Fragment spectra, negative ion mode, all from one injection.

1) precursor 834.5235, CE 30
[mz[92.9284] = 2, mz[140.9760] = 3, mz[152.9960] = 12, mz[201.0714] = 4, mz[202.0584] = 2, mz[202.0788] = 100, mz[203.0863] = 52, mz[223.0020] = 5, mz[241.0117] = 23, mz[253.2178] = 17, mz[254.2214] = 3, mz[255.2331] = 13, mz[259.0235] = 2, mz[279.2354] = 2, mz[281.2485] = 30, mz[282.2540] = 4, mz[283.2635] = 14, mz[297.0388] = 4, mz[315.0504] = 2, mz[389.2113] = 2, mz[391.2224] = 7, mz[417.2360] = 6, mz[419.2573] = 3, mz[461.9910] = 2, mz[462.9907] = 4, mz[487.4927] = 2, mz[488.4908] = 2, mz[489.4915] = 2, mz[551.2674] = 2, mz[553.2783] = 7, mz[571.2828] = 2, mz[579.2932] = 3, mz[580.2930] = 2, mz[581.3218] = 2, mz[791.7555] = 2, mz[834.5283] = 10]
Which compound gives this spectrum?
Probably PI 34:2, C43H79O13P, as [M-H]-. What was isolated is the M+1 isotope of that ion. Confidence 0.84. The spectrum may be mixed. RT = 89 s

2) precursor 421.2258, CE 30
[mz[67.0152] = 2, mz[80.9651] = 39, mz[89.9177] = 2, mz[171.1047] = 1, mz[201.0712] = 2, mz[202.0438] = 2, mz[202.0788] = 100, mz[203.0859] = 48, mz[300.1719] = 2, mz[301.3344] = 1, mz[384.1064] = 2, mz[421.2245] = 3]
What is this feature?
The ion is C20H37O7S-. RT = 90 s

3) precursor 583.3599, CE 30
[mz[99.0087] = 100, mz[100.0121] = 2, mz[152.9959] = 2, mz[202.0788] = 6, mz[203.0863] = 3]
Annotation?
Formula candidates: C28H56O10P- 0.42; C30H51N2O9- 0.30. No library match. RT = 96 s

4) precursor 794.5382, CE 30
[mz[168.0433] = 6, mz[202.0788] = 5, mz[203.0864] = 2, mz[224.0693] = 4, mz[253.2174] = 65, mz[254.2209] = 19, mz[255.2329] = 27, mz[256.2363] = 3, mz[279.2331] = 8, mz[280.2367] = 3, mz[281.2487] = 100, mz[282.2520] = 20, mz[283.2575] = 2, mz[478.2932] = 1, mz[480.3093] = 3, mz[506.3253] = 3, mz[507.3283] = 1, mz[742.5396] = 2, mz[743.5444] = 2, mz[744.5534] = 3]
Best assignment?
Tentatively the lipid PC 34:2 (C42H80NO8P, [M+Cl]-). What was isolated is the M+2 isotope of that ion. Confidence 0.65. RT = 104 s

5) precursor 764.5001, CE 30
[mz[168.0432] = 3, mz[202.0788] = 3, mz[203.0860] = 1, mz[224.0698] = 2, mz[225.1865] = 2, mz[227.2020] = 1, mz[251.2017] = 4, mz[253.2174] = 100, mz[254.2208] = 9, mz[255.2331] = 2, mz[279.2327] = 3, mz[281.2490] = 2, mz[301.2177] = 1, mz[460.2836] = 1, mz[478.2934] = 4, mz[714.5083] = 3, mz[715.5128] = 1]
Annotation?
Tentatively the lipid PC 32:2 (C40H76NO8P, [M+Cl]-). Confidence 0.57. RT = 108 s.
Assigned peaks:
- 253.2174 = C16H29O2-
- 251.2017 = C16H27O2-

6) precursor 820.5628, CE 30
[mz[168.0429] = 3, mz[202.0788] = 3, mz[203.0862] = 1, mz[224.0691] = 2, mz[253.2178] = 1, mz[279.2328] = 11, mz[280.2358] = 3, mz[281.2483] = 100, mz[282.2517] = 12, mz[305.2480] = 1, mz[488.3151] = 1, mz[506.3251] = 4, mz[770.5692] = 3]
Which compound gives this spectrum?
Ion formula probably C44H84ClNO8P-. Confidence 0.51. RT = 110 s.
Assigned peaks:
- 281.2483 = C18H33O2-
- 279.2328 = C18H31O2-

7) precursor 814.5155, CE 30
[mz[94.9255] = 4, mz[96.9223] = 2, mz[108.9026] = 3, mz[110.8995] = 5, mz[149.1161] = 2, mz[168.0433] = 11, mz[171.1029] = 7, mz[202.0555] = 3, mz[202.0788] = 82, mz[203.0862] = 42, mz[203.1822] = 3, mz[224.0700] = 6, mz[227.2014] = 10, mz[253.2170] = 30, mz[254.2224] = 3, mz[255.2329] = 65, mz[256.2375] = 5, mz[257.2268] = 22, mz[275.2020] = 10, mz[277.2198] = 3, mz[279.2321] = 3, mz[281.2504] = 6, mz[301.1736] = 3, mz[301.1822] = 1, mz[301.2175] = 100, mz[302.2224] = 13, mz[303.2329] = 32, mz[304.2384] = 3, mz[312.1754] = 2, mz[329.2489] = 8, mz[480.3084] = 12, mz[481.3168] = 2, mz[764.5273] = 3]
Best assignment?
Ion formula probably C42H79ClNNaO8P-. This ion alone may not settle the call. Confidence 0.72. RT = 111 s.
Assigned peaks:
- 329.2489 = C22H33O2-
- 303.2329 = C20H31O2-
- 301.2175 = C20H29O2-
- 275.2020 = C18H27O2-
- 257.2268 = C19H29-
- 255.2329 = C16H31O2-
- 253.2170 = C16H29O2-
- 227.2014 = C14H27O2-
- 171.1029 = C9H15O3-

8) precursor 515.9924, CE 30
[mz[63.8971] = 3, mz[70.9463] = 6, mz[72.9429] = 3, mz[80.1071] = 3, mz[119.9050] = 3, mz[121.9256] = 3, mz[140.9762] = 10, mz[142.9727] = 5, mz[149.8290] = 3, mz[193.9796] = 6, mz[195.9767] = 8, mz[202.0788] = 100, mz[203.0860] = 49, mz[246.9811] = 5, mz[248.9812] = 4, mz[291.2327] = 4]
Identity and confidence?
Probably not a sample metabolite as such: copper adduct ion, CuC15H16N3O12Na-. Confidence 0.76. The spectrum may be mixed. RT = 114 s

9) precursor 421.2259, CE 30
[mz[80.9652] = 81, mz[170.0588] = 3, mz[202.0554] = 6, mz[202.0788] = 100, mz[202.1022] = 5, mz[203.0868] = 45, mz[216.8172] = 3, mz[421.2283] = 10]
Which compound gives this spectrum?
The ion is C20H37O7S-. Likely class: Fatty Acyls. Confidence 1.00. RT = 115 s.
Assigned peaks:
- 421.2283 = C20H37O7S- (precursor)
- 80.9652 = HO3S-

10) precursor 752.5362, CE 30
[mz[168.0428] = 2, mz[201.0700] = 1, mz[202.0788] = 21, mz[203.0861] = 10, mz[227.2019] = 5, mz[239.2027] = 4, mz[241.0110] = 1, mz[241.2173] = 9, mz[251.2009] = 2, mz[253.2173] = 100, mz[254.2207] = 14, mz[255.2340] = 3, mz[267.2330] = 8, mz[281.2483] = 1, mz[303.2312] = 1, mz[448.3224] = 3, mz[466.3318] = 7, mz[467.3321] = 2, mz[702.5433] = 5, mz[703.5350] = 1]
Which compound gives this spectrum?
Ion formula probably C40H80ClNO7P-. Confidence 0.58. RT = 117 s.
Assigned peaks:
- 267.2330 = C17H31O2-
- 253.2173 = C16H29O2-
- 241.2173 = C15H29O2-
- 227.2019 = C14H27O2-

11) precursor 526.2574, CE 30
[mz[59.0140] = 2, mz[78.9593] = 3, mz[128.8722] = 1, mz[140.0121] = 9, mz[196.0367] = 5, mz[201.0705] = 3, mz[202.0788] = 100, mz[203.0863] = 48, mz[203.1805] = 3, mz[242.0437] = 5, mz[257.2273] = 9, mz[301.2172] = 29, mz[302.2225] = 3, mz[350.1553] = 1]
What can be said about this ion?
C26H41NO8P-; most likely C26H42NO8P as [M-H]-. No structure assigned. Confidence 0.83. RT = 119 s.
Structure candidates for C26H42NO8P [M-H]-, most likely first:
- CCC=CCC=CCC=CCC=CCC=CCCCC(=O)OC(COC=O)COP(=O)(O)OCCN (in silico), p=9%
- CCC=CCC=CCC=CCC=CCC=CCCCC(=O)OCC(COP(=O)(O)OCCN)OC=O (in silico), p=7%
- none of these, p=84%
Assigned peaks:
- 301.2172 = C20H29O2-
- 257.2273 = C19H29-
- 242.0437 = C6H13NO7P-
- 140.0121 = C2H7NO4P-

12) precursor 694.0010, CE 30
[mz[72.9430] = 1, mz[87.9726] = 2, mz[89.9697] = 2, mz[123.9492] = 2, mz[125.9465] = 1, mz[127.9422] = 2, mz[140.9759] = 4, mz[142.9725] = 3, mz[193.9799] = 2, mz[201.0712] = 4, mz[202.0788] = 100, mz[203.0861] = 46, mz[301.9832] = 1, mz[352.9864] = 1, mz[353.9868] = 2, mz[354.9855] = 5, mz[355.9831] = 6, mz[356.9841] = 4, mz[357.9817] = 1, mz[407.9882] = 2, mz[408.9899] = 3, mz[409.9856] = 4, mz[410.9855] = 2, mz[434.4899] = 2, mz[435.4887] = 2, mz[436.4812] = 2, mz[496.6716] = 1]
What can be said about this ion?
Likely inorganic or metal-containing ion. Confidence 0.80. The spectrum may be mixed. RT = 119 s

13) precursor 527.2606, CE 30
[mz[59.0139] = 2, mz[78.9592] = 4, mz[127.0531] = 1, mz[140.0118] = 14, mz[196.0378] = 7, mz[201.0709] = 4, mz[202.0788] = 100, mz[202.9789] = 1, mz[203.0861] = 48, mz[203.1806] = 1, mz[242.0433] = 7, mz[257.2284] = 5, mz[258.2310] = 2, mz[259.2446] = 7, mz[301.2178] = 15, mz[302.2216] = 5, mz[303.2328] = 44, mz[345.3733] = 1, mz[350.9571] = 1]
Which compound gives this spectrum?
C26H41NO8P-; most likely C26H42NO8P as [M-H]-. No structure assigned. What was isolated is the M+1 isotope of that ion. Confidence 0.77. RT = 120 s

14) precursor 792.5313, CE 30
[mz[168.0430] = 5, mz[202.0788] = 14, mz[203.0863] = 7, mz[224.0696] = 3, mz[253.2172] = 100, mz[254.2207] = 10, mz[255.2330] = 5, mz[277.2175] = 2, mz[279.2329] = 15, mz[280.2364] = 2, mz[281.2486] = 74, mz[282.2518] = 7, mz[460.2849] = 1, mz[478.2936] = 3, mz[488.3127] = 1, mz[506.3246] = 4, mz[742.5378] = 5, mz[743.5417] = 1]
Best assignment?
Probably PC 34:2, C42H80NO8P, as [M+Cl]-. Confidence 0.73. RT = 120 s.
Assigned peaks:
- 281.2486 = C18H33O2-
- 279.2329 = C18H31O2-
- 255.2330 = C16H31O2-
- 253.2172 = C16H29O2-

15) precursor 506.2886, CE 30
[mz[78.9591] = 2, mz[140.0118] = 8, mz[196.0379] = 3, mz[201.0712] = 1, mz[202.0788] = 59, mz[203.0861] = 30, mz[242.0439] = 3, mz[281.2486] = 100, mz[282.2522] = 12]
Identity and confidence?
C24H45NO8P-; most likely C24H46NO8P as [M-H]-. No structure assigned. Confidence 0.76. RT = 120 s.
Structure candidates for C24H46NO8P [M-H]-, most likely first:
- CCCCCCCCC=CCCCCCCCC(=O)OCC(COP(=O)(O)OCCN)OC=O (in silico), p=9%
- CCCCCCCCC=CCCCCCCCC(=O)OC(COC=O)COP(=O)(O)OCCN (in silico), p=8%
- none of these, p=83%
Assigned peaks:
- 281.2486 = C18H33O2-
- 140.0118 = C2H7NO4P-

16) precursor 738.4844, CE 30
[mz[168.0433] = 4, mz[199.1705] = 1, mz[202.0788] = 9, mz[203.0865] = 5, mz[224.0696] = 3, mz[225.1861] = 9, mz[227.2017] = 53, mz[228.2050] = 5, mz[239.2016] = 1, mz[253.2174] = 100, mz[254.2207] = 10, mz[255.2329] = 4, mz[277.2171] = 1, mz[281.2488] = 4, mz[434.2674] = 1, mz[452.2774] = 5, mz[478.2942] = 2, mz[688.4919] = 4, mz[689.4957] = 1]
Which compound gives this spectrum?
C38H74ClNO8P-; most likely C38H74NO8P as [M+Cl]-. No structure assigned. Confidence 0.89. RT = 121 s.
Assigned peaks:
- 255.2329 = C16H31O2-
- 253.2174 = C16H29O2-
- 227.2017 = C14H27O2-
- 225.1861 = C14H25O2-

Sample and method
Mass spectrometer: Thermo Orbitrap Exploris 120
Run type: pooled QC
Sample: material: Tumor cells; chromatography: HILIC; ACQUITY UPLC BEH Amide (150 x 2.1 mm, 1.7 μm)
Dataset: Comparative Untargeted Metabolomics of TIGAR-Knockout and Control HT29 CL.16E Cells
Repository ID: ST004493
